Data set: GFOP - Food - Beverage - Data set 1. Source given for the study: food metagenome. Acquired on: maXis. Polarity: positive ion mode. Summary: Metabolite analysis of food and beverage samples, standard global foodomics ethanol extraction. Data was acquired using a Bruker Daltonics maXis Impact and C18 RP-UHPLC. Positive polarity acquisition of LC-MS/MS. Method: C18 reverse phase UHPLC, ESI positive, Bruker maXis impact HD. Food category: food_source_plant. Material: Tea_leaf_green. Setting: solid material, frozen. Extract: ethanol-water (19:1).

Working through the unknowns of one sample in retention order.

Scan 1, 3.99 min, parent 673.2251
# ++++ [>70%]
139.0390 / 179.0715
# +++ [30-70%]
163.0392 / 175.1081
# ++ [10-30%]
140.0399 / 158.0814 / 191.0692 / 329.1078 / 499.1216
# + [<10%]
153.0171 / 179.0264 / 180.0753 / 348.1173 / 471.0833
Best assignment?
Fragments with one fitting formula: 158.0814 C7H12NO3+, 139.0390 C7H7O3+.

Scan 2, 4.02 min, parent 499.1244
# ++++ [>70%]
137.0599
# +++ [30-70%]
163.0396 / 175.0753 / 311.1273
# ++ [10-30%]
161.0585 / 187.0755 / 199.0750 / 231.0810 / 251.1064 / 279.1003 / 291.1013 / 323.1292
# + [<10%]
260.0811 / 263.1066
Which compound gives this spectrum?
Tentative composition C25H23O11+. This scan alone may not settle the call.
Peak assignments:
- 323.1292 = C20H19O4+
- 311.1273 = C19H19O4+
- 291.1013 = C19H15O3+
- 263.1066 = C18H15O2+
- 251.1064 = C17H15O2+
- 231.0810 = C17H11O+
- 199.0750 = C13H11O2+
- 187.0755 = C12H11O2+
- 175.0753 = C11H11O2+
- 163.0396 = C9H7O3+
- 137.0599 = C8H9O2+
Chance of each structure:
- 1,4-Dicaffeoylquinic acid, O=C(C=Cc1ccc(O)c(O)c1)OC1C(O)CC(OC(=O)C=Cc2ccc(O)c(O)c2)(C(=O)O)CC1O as [M+H-H2O]+ (6%)
- Isochlorogenic acid A, O=C(C=Cc1ccc(O)c(O)c1)OC1CC(O)(C(=O)O)CC(OC(=O)C=Cc2ccc(O)c(O)c2)C1O as [M+H-H2O]+ (5%)
- Cynarin, O=C(C=Cc1ccc(O)c(O)c1)OC1CC(OC(=O)C=Cc2ccc(O)c(O)c2)(C(=O)O)CC(O)C1O as [M+H-H2O]+ (3%)
- 3,4-di-O-caffeoylquinic acid, O=C(C=Cc1ccc(O)c(O)c1)OC1CC(O)(C(=O)O)CC(O)C1OC(=O)C=Cc1ccc(O)c(O)c1 as [M+H-H2O]+ (3%)
- 3,4-Dicaffeoyl-1,5-quinolactone, O=C(C=Cc1ccc(O)c(O)c1)OC1CC2(O)CC(OC2=O)C1OC(=O)C=Cc1ccc(O)c(O)c1 as [M+H]+ (3%)
- something else (80%)

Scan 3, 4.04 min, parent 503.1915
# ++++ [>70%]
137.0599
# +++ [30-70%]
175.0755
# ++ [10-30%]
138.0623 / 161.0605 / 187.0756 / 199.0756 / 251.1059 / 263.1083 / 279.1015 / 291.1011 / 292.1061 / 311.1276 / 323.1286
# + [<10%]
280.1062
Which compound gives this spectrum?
[M+H-H2O]+ of C26H32O11; a weak lead is COc1cc(C2Oc3c(OC)cc(C=CCOC4OC(CO)C(O)C(O)C4O)cc3C2CO)ccc1O or something close to it.
Peak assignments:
- 323.1286 = C20H19O4+
- 311.1276 = C19H19O4+
- 291.1011 = C19H15O3+
- 279.1015 = C18H15O3+
- 199.0756 = C13H11O2+
- 187.0756 = C12H11O2+
- 175.0755 = C11H11O2+
- 161.0605 = C10H9O2+
- 137.0599 = C8H9O2+
Chance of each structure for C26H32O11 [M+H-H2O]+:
- Dehydrodiconiferyl alcohol 4-O-beta-D-glucopyranoside, COc1cc(C2Oc3c(OC)cc(C=CCO)cc3C2CO)ccc1OC1OC(CO)C(O)C(O)C1O (30%)
- COc1cc(C2Oc3c(OC)cc(C=CCOC4OC(CO)C(O)C(O)C4O)cc3C2CO)ccc1O (4%)
- something else (66%)

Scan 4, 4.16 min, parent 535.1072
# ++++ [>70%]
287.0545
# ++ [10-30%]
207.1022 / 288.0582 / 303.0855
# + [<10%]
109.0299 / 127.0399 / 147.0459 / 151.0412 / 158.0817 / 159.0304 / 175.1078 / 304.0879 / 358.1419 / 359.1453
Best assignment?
[M+H]+ of C24H22O14; a weak lead is UNII-Y21Y84KXUM, O=C(O)CC(=O)OCC1OC(Oc2c(-c3ccc(O)cc3)oc3cc(O)cc(O)c3c2=O)C(O)C(O)C1O or something close to it.
Peak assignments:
- 287.0545 = C15H11O6+
- 207.1022 = C12H15O3+
- 127.0399 = C6H7O3+
Chance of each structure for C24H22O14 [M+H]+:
- UNII-Y21Y84KXUM, O=C(O)CC(=O)OCC1OC(Oc2c(-c3ccc(O)cc3)oc3cc(O)cc(O)c3c2=O)C(O)C(O)C1O (61%)
- something else (39%)

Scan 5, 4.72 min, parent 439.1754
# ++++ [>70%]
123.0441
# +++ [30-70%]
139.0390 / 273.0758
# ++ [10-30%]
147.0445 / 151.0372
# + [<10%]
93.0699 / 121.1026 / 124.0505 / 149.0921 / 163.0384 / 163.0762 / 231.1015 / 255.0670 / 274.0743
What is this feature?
Tentative composition C25H27O7+.
Peak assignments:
- 273.0758 = C15H13O5+
- 231.1015 = C14H15O3+
- 163.0762 = C10H11O2+
- 163.0384 = C9H7O3+
- 147.0445 = C9H7O2+
- 139.0390 = C7H7O3+
- 123.0441 = C7H7O2+
- 93.0699 = C7H9+

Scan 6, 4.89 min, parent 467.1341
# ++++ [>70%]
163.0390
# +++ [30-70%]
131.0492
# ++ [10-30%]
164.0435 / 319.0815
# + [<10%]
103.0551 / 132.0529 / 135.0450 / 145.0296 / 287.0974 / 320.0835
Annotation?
[M+H-H2O]+ of C25H24O10; a weak lead is O=C(C=Cc1ccccc1)OC1CC(O)(C(=O)O)CC(OC(=O)C=Cc2ccc(O)c(O)c2)C1O or something close to it.
Peak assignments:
- 319.0815 = C16H15O7+
- 163.0390 = C9H7O3+
- 145.0296 = C9H5O2+
- 135.0450 = C8H7O2+
- 131.0492 = C9H7O+
- 103.0551 = C8H7+
Chance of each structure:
- O=C(C=Cc1ccccc1)OC1CC(O)(C(=O)O)CC(OC(=O)C=Cc2ccc(O)c(O)c2)C1O as [M+H-H2O]+ (36%)
- O=C(C=Cc1ccccc1)OC1CC(O)(C(=O)O)CC(O)C1OC(=O)C=Cc1ccc(O)c(O)c1 as [M+H-H2O]+ (in silico) (6%)
- O=C(C=Cc1ccc(O)c(O)c1)OC1C=C(C(=O)O)CC(OC(=O)C=Cc2ccccc2)C1O as [M+H]+ (in silico) (4%)
- O=C(C=Cc1ccccc1)OC1CC(C(=O)O)=CC(O)C1OC(=O)C=Cc1ccc(O)c(O)c1 as [M+H]+ (in silico) (3%)
- something else (51%)

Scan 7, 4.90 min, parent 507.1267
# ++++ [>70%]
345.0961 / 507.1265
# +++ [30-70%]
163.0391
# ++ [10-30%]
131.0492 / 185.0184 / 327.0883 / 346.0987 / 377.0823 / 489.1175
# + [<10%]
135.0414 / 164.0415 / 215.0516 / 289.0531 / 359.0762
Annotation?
[M+Na]+ of C25H24O10; a weak lead is O=C(C=Cc1ccccc1)OC1CC(O)(C(=O)O)CC(OC(=O)C=Cc2ccc(O)c(O)c2)C1O or something close to it.
Peak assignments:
- 507.1265 = C25H24NaO10+ (precursor)
- 489.1175 = C25H22NaO9+
- 359.0762 = C18H15O8+
- 289.0531 = C9H14NaO9+
- 163.0391 = C9H7O3+
- 135.0414 = C6H8NaO2+
- 131.0492 = C9H7O+
Chance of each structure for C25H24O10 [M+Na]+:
- O=C(C=Cc1ccccc1)OC1CC(O)(C(=O)O)CC(OC(=O)C=Cc2ccc(O)c(O)c2)C1O (20%)
- O=C(C=Cc1ccccc1)OC1CC(O)(C(=O)O)CC(O)C1OC(=O)C=Cc1ccc(O)c(O)c1 (in silico) (4%)
- something else (76%)

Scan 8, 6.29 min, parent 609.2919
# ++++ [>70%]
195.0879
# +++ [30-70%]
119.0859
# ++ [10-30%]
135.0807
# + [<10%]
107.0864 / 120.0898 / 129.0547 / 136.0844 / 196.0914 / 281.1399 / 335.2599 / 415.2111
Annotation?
Fragments with one fitting formula: 135.0807 C9H11O+, 119.0859 C9H11+.

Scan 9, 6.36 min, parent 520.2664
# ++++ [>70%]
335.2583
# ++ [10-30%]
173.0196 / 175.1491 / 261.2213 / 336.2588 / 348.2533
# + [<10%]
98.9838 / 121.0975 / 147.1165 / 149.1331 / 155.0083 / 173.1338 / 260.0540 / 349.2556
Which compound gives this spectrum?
Likely the lipid LPS 18:3 (C24H42NO9P, [M+H]+).
Peak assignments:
- 348.2533 = C21H34NO3+
- 335.2583 = C21H35O3+
- 261.2213 = C18H29O+
- 260.0540 = C6H15NO8P+
- 175.1491 = C13H19+
- 149.1331 = C11H17+
- 147.1165 = C11H15+
- 98.9838 = H4O4P+

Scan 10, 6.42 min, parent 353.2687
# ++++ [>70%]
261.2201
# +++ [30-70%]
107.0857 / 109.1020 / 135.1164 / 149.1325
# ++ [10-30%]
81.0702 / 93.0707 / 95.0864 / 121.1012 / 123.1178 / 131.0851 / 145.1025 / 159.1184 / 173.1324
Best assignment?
The ion is C21H37O4+.
Peak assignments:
- 173.1324 = C13H17+
- 149.1325 = C11H17+
- 135.1164 = C10H15+
- 131.0851 = C10H11+
- 123.1178 = C9H15+
- 121.1012 = C9H13+
- 109.1020 = C8H13+
- 107.0857 = C8H11+
- 95.0864 = C7H11+
- 93.0707 = C7H9+
- 81.0702 = C6H9+

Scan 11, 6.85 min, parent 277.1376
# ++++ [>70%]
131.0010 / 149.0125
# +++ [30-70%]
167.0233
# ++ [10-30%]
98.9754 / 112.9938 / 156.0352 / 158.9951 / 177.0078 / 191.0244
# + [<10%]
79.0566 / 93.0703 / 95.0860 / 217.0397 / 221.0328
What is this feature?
Reads as calcium adduct ion (CaC11H27NO2S+).

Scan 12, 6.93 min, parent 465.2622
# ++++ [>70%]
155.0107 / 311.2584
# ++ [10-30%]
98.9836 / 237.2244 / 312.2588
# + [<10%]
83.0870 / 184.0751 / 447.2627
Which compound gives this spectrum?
A weak lead: LPG 16:1, C22H43O9P, [M+H-H2O]+.
Peak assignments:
- 311.2584 = C19H35O3+
- 155.0107 = C3H8O5P+
- 98.9836 = H4O4P+

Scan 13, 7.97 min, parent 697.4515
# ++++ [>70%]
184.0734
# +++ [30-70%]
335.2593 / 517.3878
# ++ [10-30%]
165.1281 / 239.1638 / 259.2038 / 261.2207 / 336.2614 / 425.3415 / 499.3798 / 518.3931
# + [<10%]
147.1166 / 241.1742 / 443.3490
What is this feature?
Mass differences fit C6H12O6 to 517.3878. Fragments with one fitting formula: 165.1281 C11H17O+, 147.1166 C11H15+.

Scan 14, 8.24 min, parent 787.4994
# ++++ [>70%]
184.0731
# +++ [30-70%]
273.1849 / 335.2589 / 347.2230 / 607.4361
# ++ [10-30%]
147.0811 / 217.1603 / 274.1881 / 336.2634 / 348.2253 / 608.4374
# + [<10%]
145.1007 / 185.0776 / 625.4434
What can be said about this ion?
Mass differences fit C6H12O6 to 607.4361.

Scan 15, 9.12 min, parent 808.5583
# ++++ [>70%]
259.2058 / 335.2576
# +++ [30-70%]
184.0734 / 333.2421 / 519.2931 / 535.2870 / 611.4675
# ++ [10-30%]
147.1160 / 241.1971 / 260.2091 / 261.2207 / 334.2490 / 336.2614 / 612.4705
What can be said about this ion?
Unassigned.
